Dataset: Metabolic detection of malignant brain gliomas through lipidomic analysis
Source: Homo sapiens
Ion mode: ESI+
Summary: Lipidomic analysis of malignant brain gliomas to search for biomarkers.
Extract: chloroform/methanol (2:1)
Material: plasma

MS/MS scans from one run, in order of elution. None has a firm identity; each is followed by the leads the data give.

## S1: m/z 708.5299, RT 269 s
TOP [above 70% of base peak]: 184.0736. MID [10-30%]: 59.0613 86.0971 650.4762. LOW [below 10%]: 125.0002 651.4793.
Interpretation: Small ions: 86.0971 C5H12N+, 59.0613 C2H7N2+. Formula: undetermined. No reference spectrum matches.

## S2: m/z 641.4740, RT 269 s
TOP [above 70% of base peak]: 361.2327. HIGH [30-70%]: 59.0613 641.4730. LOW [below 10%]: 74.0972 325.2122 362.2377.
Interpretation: Small ions: 74.0972 C4H12N+, 59.0613 C2H7N2+. Formula: undetermined. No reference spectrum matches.

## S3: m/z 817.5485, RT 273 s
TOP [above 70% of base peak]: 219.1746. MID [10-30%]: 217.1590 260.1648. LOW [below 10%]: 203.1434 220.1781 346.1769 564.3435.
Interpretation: Ion C48H73N4O7+, likely [M+NH4]+ of C48H69N3O7; structure open. Class: Benzene and substituted derivatives. Estimated probability 0.77.
Annotated peaks: 203.1434 C14H19O+; 217.1590 C15H21O+; 219.1746 C15H23O+; 260.1648 C16H22NO2+; 346.1769 C18H24N3O4+; 564.3435 C33H46N3O5+
Candidates for C48H69N3O7 [M+NH4]+, with the chance of each: 0.06 CC(C)(C)c1cc(Cn2c(=O)n(Cc3cc(C(C)(C)C)c(O)c(C(C)(C)C)c3)c(=O)n(Cc3cc(C(C)(C)C)c(O)c(C(C)(C)CO)c3)c2=O)cc(C(C)(C)C)c1O (in silico); 0.06 CC(C)(C)c1cc(Cn2c(=O)n(Cc3cc(C(C)(C)C)c(O)c(C(C)(C)C)c3)c(=O)n(C(O)c3cc(C(C)(C)C)c(O)c(C(C)(C)C)c3)c2=O)cc(C(C)(C)C)c1O (in silico); 0.88 none of these

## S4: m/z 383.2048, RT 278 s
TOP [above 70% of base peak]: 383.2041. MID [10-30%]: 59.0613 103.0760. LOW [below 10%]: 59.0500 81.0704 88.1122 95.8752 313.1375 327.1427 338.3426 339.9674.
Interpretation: Losses from the precursor: C4H8 to 327.1427. Small ions: 103.0760 C5H11O2+, 88.1122 C5H14N+, 81.0704 C6H9+, 59.0613 C2H7N2+, 59.0500 C3H7O+. Formula: undetermined. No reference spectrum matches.

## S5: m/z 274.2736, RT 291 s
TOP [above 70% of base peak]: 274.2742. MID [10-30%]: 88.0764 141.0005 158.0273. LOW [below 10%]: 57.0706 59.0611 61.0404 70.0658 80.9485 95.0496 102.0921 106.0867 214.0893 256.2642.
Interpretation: The ion is C16H36NO2+.

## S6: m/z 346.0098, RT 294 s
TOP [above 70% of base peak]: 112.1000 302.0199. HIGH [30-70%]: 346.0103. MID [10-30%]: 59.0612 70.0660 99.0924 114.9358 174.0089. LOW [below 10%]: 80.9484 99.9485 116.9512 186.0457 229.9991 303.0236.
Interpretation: Reads as iron adduct ion (FeC10H14N2O8+). Estimated probability 0.72.

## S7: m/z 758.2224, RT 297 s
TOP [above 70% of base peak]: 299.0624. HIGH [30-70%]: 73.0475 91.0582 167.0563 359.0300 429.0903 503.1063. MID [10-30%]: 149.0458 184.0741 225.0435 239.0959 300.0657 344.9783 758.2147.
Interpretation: Reads as siloxane background ion. Estimated probability 0.95.

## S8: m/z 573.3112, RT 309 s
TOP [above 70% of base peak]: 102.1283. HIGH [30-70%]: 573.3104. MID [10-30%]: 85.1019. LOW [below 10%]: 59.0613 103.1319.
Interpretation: Tentative composition C34H47NaO4P+. This ion alone may not settle the call. Much of the strong signal is not assigned to this ion.
